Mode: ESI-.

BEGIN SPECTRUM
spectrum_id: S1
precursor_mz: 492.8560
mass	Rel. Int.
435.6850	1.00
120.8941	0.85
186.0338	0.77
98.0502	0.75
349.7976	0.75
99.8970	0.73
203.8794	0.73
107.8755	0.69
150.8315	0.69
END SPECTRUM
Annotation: Reads as inorganic or metal-containing ion. Eluted at 11.3 min. Collision energy 30.

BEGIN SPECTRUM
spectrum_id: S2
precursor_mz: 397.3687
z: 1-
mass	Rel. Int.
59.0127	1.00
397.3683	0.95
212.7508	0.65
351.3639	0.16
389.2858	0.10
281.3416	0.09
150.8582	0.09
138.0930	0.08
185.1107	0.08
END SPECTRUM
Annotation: Ion formula probably C25H49O3-. Eluted at 11.3 min. Collision energy 30.
Fragment ions: 397.3683 precursor | 59.0127 C2H3O2-

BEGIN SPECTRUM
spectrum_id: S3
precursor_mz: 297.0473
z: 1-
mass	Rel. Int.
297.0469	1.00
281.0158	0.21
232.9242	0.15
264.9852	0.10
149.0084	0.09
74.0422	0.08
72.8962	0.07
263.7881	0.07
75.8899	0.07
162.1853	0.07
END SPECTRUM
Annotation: Reads as inorganic or metal-containing ion. A better scan would help confirm this. The spectrum may be mixed. Eluted at 11.3 min. Collision energy 30.

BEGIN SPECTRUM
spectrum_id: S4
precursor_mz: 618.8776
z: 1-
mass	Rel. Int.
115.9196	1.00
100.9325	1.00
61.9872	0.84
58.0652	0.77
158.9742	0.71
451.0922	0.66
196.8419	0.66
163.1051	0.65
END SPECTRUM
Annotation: Reads as inorganic or metal-containing ion. Eluted at 11.4 min. Collision energy 30.

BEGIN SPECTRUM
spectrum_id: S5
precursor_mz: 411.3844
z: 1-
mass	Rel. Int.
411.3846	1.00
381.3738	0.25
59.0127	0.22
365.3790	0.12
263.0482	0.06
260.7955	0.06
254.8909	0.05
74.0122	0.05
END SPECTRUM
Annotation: Composition C26H51O3-; not identified further. Eluted at 11.4 min. Collision energy 30.

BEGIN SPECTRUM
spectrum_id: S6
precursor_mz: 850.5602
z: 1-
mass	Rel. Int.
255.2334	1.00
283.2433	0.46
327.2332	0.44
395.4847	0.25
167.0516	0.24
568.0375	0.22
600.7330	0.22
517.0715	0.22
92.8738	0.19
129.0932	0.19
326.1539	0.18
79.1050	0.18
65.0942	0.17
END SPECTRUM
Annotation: Ion C47H81NO10P-, likely [M+HCOO]- of C46H80NO8P; structure open. Class: Glycerophospholipids. A better scan would help confirm this. Eluted at 11.4 min. Collision energy 30.
Fragment ions: 327.2332 C22H31O2- | 326.1539 C23H20NO- | 283.2433 C21H31- | 255.2334 C16H31O2-

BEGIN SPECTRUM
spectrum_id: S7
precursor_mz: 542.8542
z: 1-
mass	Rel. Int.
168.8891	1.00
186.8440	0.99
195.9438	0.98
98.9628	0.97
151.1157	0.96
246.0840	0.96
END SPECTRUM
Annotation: Reads as inorganic or metal-containing ion. Eluted at 11.4 min. Collision energy 30.

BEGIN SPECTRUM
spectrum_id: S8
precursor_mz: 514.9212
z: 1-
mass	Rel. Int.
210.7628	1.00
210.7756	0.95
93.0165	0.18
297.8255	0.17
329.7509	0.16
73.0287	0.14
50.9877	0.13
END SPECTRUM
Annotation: Reads as inorganic or metal-containing ion. Eluted at 11.4 min. Collision energy 30.

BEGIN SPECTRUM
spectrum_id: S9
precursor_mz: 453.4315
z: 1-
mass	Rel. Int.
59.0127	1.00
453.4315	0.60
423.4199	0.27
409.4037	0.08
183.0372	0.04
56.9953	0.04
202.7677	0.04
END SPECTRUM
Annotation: Composition C29H57O3-; not identified further. Eluted at 11.4 min. Collision energy 30.

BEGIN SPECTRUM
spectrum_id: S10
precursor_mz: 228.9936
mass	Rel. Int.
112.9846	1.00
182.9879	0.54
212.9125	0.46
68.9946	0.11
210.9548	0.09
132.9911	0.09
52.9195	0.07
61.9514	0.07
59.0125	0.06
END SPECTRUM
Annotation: Composition C4H3F6O4-; not identified further. A better scan would help confirm this. Eluted at 11.4 min. Collision energy 30.
Fragment ions: 182.9879 C3HF6O2- loss of CH2O2 | 132.9911 C2HF4O2- loss of C2H2F2O2 | 112.9846 C2F3O2-

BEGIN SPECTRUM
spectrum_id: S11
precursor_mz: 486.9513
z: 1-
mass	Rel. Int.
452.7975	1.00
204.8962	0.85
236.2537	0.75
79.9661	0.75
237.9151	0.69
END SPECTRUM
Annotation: Reads as inorganic or metal-containing ion. Eluted at 11.4 min. Collision energy 30.

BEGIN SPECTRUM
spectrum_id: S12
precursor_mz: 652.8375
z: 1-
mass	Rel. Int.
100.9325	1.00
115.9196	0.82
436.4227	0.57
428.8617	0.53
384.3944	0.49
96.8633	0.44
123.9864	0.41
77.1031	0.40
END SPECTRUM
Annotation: Reads as inorganic or metal-containing ion. Eluted at 11.4 min. Collision energy 30.

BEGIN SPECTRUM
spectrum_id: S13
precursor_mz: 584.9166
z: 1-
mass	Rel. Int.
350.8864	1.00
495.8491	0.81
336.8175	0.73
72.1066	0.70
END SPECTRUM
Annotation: Reads as inorganic or metal-containing ion. Eluted at 11.4 min. Collision energy 30.

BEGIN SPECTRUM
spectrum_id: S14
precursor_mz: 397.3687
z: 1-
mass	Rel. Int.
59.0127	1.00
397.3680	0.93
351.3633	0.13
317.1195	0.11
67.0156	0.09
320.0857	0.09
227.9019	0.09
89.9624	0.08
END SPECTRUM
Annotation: Ion formula probably C25H49O3-. Eluted at 11.4 min. Collision energy 30.

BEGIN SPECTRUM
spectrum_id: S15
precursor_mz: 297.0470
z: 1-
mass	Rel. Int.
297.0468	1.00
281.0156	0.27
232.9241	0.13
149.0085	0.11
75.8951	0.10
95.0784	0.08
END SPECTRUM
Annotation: Reads as metal adduct ion. The spectrum may be mixed. Eluted at 11.4 min. Collision energy 30.

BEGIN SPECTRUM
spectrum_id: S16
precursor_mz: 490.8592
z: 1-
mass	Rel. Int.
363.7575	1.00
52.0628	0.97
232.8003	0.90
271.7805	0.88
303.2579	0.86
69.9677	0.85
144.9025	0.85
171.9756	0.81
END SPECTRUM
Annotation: Reads as inorganic or metal-containing ion. Eluted at 11.5 min. Collision energy 30.

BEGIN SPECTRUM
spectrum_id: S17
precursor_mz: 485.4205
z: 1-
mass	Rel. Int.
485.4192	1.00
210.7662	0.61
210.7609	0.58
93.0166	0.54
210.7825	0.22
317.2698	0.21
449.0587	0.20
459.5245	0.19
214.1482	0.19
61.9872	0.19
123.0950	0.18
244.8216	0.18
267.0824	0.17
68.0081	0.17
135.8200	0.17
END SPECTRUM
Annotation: Ion formula probably C29H57O5-. This ion alone may not settle the call. Much of the strong signal is not assigned to this ion. The spectrum may be mixed. Eluted at 11.5 min. Collision energy 30.

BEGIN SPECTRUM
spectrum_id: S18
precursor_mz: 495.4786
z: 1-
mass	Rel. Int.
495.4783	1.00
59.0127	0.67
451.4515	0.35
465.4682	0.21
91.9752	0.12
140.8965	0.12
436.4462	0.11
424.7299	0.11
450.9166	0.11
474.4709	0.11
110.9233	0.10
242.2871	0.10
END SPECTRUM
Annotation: Ion formula probably C32H63O3-. A better scan would help confirm this. Eluted at 11.5 min. Collision energy 30.

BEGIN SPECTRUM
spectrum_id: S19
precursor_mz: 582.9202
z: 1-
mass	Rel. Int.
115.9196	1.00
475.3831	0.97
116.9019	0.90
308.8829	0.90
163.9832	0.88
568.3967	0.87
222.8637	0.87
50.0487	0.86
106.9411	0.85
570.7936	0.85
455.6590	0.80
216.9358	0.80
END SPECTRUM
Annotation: Reads as inorganic or metal-containing ion. Eluted at 11.5 min. Collision energy 30.

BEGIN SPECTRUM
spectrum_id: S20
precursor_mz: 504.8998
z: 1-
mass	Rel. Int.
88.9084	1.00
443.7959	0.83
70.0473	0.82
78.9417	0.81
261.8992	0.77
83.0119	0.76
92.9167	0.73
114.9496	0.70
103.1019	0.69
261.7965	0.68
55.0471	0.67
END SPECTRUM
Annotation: Reads as inorganic or metal-containing ion. Eluted at 11.5 min. Collision energy 30.

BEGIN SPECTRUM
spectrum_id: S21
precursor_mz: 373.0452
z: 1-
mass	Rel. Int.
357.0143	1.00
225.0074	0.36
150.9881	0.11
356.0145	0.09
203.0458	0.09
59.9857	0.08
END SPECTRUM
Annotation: Candidate ion formulas, none certain: C12H13N4O8S- (89% of fragment height). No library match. Eluted at 11.5 min. Collision energy 30.

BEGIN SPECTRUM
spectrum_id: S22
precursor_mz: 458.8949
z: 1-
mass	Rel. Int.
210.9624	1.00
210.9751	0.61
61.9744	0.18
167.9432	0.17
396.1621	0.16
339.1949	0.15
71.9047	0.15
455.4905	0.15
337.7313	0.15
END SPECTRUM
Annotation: Reads as inorganic or metal-containing ion. Eluted at 11.5 min. Collision energy 30.

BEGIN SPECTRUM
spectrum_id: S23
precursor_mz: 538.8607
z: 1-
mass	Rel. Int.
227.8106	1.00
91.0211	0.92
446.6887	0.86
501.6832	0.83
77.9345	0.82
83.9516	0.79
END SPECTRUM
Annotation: Reads as inorganic or metal-containing ion. Eluted at 11.5 min. Collision energy 30.

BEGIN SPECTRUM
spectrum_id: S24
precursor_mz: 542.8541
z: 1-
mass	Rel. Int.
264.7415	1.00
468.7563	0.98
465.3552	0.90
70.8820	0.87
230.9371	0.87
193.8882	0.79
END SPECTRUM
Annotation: Reads as inorganic or metal-containing ion. Eluted at 11.6 min. Collision energy 30.

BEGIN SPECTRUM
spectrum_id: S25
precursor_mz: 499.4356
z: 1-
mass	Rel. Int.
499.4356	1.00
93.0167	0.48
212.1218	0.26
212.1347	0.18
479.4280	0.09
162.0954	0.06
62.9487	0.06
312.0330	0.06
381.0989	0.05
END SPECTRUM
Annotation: Ion formula probably C30H59O5-. This ion alone may not settle the call. Eluted at 11.6 min. Collision energy 30.

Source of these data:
Acquired on: Thermo Q Exactive HF-X Orbitrap
Method: reversed phase C30, polarity switching
Run type: pooled QC
This injection: sec fraction: QC Pool; material: Blood (plasma); chromatography: Reversed phase; Thermo Accucore C30 (150 x 2.1 mm, 2.6 µm)
Project: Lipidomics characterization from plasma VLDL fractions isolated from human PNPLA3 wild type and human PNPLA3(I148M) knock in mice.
